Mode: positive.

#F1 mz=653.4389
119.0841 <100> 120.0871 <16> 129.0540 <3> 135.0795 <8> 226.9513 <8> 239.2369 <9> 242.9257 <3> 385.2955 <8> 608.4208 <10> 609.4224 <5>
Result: Best ion formula, uncertain: C40H61O7+. Another ion of the same compound would help confirm this. tR 15.0 min.
Assigned peaks: 119.0841 = C9H11+ | 135.0795 = C9H11O+ | 239.2369 = C16H31O+ | 385.2955 = C22H41O5+

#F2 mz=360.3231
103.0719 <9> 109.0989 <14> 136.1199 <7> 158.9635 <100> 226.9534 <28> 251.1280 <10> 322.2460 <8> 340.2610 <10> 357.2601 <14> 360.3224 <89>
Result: The ion is C22H43NNaO+. Another ion of the same compound would help confirm this. Some main peaks are unassigned, so the spectrum may be mixed. tR 14.3 min.

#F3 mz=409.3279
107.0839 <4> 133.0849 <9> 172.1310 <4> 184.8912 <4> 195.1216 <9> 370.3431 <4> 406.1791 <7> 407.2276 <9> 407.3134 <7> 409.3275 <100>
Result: The ion is C23H46NaO4+. Another ion of the same compound would help confirm this. tR 14.5 min.

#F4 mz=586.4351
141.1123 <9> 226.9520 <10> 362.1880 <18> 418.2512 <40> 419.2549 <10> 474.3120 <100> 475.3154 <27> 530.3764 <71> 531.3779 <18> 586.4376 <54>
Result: Ion C36H61NO3P+, likely [M+H]+ of C36H60NO3P; structure open. tR 14.9 min.
Assigned peaks: 362.1880 = C20H29NO3P+ | 418.2512 = C24H37NO3P+ | 474.3120 = C28H45NO3P+ | 530.3764 = C32H53NO3P+ (C4H8 lost) | 586.4376 = precursor
Ranked candidates for C36H60NO3P [M+H]+: CCCCN(CCCC)P(=O)(Oc1ccc(C(C)(C)C)cc1C(C)(C)C)Oc1ccc(C(C)(C)C)cc1C(C)(C)C (in silico) (11%) | CC(C)(C)c1cc(C(C)(C)C)c(OP(N)(=O)Oc2c(C(C)(C)C)cc(C(C)(C)C)cc2C(C)(C)C)c(C(C)(C)C)c1 (in silico) (3%) | something else (86%)

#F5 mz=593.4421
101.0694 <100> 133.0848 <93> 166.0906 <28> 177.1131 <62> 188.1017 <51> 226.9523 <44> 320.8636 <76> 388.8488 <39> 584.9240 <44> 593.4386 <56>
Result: Fragments with one fitting formula: 101.0694 C4H9N2O+. tR 14.4 min.

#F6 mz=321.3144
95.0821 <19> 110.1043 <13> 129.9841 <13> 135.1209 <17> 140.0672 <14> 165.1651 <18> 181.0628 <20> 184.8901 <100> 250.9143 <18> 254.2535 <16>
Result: Best ion formula, uncertain: C22H41O+. A better scan would help confirm this. Some main peaks are unassigned, so the spectrum may be mixed. tR 14.3 min.

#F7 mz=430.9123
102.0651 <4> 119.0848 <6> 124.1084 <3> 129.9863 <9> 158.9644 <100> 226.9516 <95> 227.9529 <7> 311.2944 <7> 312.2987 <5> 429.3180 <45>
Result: Likely inorganic or metal-containing ion. tR 14.5 min.

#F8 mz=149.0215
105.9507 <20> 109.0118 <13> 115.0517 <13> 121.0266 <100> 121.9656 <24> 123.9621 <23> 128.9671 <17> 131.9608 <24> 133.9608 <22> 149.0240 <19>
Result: Best ion formula, uncertain: C8H5O3+. A better scan would help confirm this. Some main peaks are unassigned, so the spectrum may be mixed. tR 14.2 min.

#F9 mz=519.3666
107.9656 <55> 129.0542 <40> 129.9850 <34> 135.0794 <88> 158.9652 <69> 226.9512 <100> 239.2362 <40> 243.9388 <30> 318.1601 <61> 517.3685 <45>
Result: No confident match or formula. tR 15.0 min.

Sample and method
Organism: Photorhabdus
Instrument: impact
Preparation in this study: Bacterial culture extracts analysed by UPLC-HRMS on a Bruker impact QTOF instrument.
Project: Xenorhabdus Photorhabdus GoetheUni
